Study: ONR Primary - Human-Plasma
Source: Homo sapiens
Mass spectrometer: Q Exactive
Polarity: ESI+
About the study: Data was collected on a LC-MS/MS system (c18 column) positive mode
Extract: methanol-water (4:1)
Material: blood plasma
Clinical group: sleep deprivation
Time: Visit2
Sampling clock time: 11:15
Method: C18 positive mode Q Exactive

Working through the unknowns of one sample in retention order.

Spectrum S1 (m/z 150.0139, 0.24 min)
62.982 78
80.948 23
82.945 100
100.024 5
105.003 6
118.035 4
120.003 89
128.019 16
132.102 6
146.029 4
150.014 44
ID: Losses from the precursor: CH2O to 120.003.

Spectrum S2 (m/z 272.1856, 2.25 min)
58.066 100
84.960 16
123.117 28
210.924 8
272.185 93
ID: Ion formula probably C14H26NO4+.
Peak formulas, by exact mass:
272.185 C14H26NO4+ (precursor)
123.117 C9H15+
58.066 C3H8N+
Structure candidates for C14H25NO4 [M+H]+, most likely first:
COC(=O)CCC(=O)OC1CC(C)(C)NC(C)(C)C1 (0.11)
CC1(C)CC(OC(=O)CCCC(=O)O)CC(C)(C)N1 (0.06)
CC(CC(=O)OC1CC(C)(C)NC(C)(C)C1)C(=O)O (0.05)
not listed (0.78)

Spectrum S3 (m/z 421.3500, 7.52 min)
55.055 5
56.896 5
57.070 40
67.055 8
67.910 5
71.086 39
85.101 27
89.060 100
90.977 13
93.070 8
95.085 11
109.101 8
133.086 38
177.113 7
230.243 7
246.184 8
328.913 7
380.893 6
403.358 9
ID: [M+H]+ of C23H48O6; a weak lead is 2-[2-[2-[2-(2-tridecoxyethoxy)ethoxy]ethoxy]ethoxy]ethanol, CCCCCCCCCCCCCOCCOCCOCCOCCOCCO or something close to it. Class: Organooxygen compounds.
Peak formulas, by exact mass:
109.101 C8H13+
95.085 C7H11+
93.070 C7H9+
85.101 C6H13+
71.086 C5H11+
67.055 C5H7+
57.070 C4H9+
55.055 C4H7+
Structure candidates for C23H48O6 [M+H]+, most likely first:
2-[2-[2-[2-(2-tridecoxyethoxy)ethoxy]ethoxy]ethoxy]ethanol, CCCCCCCCCCCCCOCCOCCOCCOCCOCCO (0.64)
not listed (0.36)

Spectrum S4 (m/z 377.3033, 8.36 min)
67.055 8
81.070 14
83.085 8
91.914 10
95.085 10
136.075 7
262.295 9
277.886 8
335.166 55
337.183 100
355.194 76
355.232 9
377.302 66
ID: Low-mass fragments fit 95.085 C7H11+, 83.085 C6H11+, 81.070 C6H9+, 67.055 C5H7+.
